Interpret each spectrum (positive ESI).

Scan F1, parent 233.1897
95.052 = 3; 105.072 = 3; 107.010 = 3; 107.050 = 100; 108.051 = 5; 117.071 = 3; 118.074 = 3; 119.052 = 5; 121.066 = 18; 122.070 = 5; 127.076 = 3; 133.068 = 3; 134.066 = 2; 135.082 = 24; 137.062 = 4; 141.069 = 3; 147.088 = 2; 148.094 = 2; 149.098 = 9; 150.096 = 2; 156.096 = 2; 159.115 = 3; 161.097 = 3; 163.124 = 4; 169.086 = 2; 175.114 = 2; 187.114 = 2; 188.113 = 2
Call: Ion formula probably C16H25O+. A better scan would help confirm this. It comes off at 6.3 min.
Fragment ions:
- 121.066 C8H9O+
- 107.050 C7H7O+

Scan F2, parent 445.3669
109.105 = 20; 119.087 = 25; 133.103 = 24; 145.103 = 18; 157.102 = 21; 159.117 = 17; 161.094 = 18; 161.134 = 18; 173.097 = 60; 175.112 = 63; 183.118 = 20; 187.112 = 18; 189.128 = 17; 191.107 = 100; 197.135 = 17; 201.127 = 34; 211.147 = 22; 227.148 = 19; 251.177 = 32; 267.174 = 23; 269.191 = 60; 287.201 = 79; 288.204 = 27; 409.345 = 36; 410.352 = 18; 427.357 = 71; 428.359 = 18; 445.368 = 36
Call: Ion C29H49O3+, likely [M+H]+ of C29H48O3; structure open. Class: Steroids and steroid derivatives. It comes off at 6.6 min.
Fragment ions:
- 445.368 C29H49O3+ precursor
- 427.357 C29H47O2+
- 287.201 C19H27O2+
- 201.127 C14H17O+
- 191.107 C12H15O2+
- 189.128 C13H17O+
- 187.112 C13H15O+
- 183.118 C14H15+
- 175.112 C12H15O+
- 173.097 C12H13O+
- 159.117 C12H15+
- 157.102 C12H13+
- 119.087 C9H11+

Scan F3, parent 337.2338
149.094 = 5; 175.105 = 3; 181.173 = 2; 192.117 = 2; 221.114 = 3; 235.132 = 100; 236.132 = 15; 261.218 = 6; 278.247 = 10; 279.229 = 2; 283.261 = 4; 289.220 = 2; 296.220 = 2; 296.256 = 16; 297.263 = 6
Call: Ion formula probably C18H34NaO4+. It comes off at 6.4 min.
Candidates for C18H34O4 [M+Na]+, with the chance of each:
- 8% Dibutyl sebacate, CCCCOC(=O)CCCCCCCCC(=O)OCCCC
- 5% bis(2-ethylbutyl) (2R,3R)-2,3-dimethylbutanedioate, CCC(CC)COC(=O)C(C)C(C)C(=O)OCC(CC)CC
- 87% not listed
Fragment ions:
- 261.218 C16H30NaO+
- 235.132 C12H20NaO3+
- 149.094 C8H14NaO+

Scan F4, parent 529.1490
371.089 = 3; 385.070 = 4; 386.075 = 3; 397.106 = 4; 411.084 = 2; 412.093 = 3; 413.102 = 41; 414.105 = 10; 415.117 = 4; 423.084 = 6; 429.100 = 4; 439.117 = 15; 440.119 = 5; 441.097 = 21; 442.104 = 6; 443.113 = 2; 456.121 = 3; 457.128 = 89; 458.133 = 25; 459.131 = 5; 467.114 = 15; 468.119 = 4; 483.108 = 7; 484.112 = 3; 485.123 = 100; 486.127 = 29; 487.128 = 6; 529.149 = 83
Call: Ion C30H25O9+, likely [M+H]+ of C30H24O9; structure open. A better scan would help confirm this. It comes off at 6.9 min.
Candidates, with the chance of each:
- 21% Chrysoaphin-sl-1, CC1OC(C)C2OC3=CC(=O)c4c(O)c5c6c7c8c9c(c(O)c1c2c9c3c47)C(=O)CC8(O)OC6C(C)OC5C as [M+H]+
- 10% xanthoaphin, CC1OC(C)C2OC3(O)CC(=O)c4c(O)c5c6c7c8c9c(c(O)c1c2c9c3c47)C(=O)CC8(O)OC6C(C)OC5C as [M+H-H2O]+
- 69% not listed
Fragment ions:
- 529.149 C30H25O9+ precursor
- 485.123 C28H21O8+
- 483.108 C28H19O8+
- 467.114 C28H19O7+
- 457.128 C27H21O7+
- 441.097 C26H17O7+
- 439.117 C27H19O6+
- 413.102 C25H17O6+
- 397.106 C25H17O5+

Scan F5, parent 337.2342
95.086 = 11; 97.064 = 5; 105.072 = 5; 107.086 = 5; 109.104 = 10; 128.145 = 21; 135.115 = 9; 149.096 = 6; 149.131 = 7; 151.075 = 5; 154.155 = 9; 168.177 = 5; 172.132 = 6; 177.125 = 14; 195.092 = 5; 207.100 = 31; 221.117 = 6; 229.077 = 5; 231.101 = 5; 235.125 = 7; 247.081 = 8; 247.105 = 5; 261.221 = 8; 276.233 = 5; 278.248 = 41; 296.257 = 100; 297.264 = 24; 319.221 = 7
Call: Ion formula probably C18H34NaO4+. A better scan would help confirm this. Some main peaks are unassigned, so the spectrum may be mixed. It comes off at 6.5 min.

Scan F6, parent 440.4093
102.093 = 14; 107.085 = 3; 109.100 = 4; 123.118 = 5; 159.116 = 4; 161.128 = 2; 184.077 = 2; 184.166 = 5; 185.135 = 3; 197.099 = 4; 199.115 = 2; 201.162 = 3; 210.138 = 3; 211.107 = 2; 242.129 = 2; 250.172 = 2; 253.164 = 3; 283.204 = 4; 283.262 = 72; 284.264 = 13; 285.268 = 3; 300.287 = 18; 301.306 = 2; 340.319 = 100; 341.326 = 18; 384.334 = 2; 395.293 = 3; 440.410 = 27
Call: The ion is C27H54NO3+. A better scan would help confirm this. It comes off at 6.7 min.

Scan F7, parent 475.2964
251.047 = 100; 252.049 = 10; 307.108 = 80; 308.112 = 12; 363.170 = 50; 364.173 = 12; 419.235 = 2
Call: Ion C28H44O4P+, likely [M+H]+ of C28H43O4P; structure open. Class: Organic phosphoric acids and derivatives. It comes off at 7.0 min.
Candidates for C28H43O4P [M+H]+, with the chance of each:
- 30% bis(2,4-ditert-butylphenyl) hydrogen phosphate, CC(C)(C)c1ccc(OP(=O)(O)Oc2ccc(C(C)(C)C)cc2C(C)(C)C)c(C(C)(C)C)c1
- 7% bis(2,6-ditert-butylphenyl) hydrogen phosphate, CC(C)(C)c1cccc(C(C)(C)C)c1OP(=O)(O)Oc1c(C(C)(C)C)cccc1C(C)(C)C
- 4% CC(C)(C)CC(C)(C)c1ccc(OP(=O)(O)Oc2ccc(C(C)(C)CC(C)(C)C)cc2)cc1
- 3% bis(3,5-ditert-butylphenyl) hydrogen phosphate, CC(C)(C)c1cc(OP(=O)(O)Oc2cc(C(C)(C)C)cc(C(C)(C)C)c2)cc(C(C)(C)C)c1
- 56% not listed
Fragment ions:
- 307.108 C16H20O4P+
- 251.047 C12H12O4P+

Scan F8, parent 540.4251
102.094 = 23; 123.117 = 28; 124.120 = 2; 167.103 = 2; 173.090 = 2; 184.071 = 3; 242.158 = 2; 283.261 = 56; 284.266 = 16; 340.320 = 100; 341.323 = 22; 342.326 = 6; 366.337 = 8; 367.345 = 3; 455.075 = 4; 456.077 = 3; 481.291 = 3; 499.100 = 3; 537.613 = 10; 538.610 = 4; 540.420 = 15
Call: Ion formula probably C31H58NO6+. A better scan would help confirm this. It comes off at 6.8 min.
Fragment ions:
- 366.337 C23H44NO2+
- 340.320 C21H42NO2+
- 123.117 C9H15+

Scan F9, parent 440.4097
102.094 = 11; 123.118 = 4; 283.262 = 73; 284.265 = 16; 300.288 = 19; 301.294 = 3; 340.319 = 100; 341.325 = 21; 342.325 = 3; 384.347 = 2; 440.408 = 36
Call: The ion is C27H54NO3+. A better scan would help confirm this. It comes off at 6.7 min.

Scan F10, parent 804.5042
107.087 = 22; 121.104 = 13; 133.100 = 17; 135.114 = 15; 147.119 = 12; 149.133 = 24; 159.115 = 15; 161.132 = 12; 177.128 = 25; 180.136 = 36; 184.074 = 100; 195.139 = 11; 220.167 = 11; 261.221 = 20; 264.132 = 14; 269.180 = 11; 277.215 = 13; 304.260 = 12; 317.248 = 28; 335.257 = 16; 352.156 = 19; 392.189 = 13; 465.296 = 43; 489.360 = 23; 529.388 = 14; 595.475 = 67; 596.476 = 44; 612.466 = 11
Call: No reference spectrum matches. Formula: undetermined. By mass alone: 161.132 C12H17+, 149.133 C11H17+, 107.087 C8H11+. It comes off at 6.9 min.

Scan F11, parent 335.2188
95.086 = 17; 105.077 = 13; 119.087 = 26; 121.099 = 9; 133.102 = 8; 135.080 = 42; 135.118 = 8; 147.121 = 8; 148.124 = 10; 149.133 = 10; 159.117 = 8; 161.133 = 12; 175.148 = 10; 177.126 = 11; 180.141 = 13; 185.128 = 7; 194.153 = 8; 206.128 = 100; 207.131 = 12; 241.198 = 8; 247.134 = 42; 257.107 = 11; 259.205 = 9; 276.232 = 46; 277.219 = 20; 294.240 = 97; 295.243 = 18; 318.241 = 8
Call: Ion formula probably C18H32NaO4+. A better scan would help confirm this. It comes off at 6.1 min.

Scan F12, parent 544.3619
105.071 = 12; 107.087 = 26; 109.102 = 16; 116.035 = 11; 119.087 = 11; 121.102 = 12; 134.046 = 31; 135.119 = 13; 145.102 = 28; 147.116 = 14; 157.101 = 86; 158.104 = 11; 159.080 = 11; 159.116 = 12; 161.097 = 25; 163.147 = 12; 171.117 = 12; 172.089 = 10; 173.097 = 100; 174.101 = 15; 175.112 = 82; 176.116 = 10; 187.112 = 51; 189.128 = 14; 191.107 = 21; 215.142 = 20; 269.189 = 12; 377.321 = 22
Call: Ion formula probably C32H50NO6+. It comes off at 6.7 min.
Fragment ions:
- 377.321 C28H41+
- 191.107 C12H15O2+
- 189.128 C13H17O+
- 187.112 C13H15O+
- 175.112 C12H15O+
- 173.097 C12H13O+
- 172.089 C12H12O+•
- 171.117 C13H15+
- 161.097 C11H13O+
- 159.116 C12H15+
- 159.080 C11H11O+
- 157.101 C12H13+
- 147.116 C11H15+
- 145.102 C11H13+
- 134.046 C4H8NO4+
- 121.102 C9H13+
- 119.087 C9H11+
- 116.035 C4H6NO3+
- 105.071 C8H9+

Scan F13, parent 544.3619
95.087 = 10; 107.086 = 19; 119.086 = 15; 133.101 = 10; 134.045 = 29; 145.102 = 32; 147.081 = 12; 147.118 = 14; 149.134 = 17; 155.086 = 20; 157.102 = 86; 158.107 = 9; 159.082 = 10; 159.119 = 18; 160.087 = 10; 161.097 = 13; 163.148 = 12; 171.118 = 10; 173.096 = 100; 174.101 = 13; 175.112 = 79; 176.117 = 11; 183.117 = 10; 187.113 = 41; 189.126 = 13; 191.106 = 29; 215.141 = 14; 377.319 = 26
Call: Ion formula probably C32H50NO6+. It comes off at 6.6 min.
Fragment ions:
- 191.106 C12H15O2+
- 187.113 C13H15O+
- 183.117 C14H15+
- 175.112 C12H15O+
- 173.096 C12H13O+
- 171.118 C13H15+
- 163.148 C12H19+
- 161.097 C11H13O+
- 157.102 C12H13+
- 155.086 C12H11+
- 149.134 C11H17+
- 147.118 C11H15+
- 147.081 C10H11O+
- 145.102 C11H13+
- 134.045 C4H8NO4+
- 133.101 C10H13+
- 119.086 C9H11+
- 107.086 C8H11+
- 95.087 C7H11+

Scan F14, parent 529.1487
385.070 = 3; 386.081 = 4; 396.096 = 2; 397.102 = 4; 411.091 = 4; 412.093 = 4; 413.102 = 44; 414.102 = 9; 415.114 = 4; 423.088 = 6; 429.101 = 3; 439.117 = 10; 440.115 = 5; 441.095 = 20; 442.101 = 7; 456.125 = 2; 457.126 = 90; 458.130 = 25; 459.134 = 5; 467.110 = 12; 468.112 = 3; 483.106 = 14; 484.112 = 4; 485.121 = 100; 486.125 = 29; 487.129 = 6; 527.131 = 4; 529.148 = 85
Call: The ion is C30H25O9+. A better scan would help confirm this. It comes off at 6.8 min.

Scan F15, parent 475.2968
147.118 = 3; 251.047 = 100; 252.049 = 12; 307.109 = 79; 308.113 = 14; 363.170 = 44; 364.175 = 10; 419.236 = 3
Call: Ion C28H44O4P+, likely [M+H]+ of C28H43O4P; structure open. Class: Organic phosphoric acids and derivatives. It comes off at 7.1 min.
Candidates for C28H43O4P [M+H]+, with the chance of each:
- 30% bis(2,4-ditert-butylphenyl) hydrogen phosphate, CC(C)(C)c1ccc(OP(=O)(O)Oc2ccc(C(C)(C)C)cc2C(C)(C)C)c(C(C)(C)C)c1
- 7% bis(2,6-ditert-butylphenyl) hydrogen phosphate, CC(C)(C)c1cccc(C(C)(C)C)c1OP(=O)(O)Oc1c(C(C)(C)C)cccc1C(C)(C)C
- 4% CC(C)(C)CC(C)(C)c1ccc(OP(=O)(O)Oc2ccc(C(C)(C)CC(C)(C)C)cc2)cc1
- 3% bis(3,5-ditert-butylphenyl) hydrogen phosphate, CC(C)(C)c1cc(OP(=O)(O)Oc2cc(C(C)(C)C)cc(C(C)(C)C)c2)cc(C(C)(C)C)c1
- 56% not listed
Fragment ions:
- 307.109 C16H20O4P+
- 251.047 C12H12O4P+

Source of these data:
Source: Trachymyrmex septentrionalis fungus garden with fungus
Mass spectrometer: maXis
Method: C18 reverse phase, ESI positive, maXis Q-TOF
Material: fungus garden
Extract: dichloromethane-methanol 2:1
Strain: JKS1884
Data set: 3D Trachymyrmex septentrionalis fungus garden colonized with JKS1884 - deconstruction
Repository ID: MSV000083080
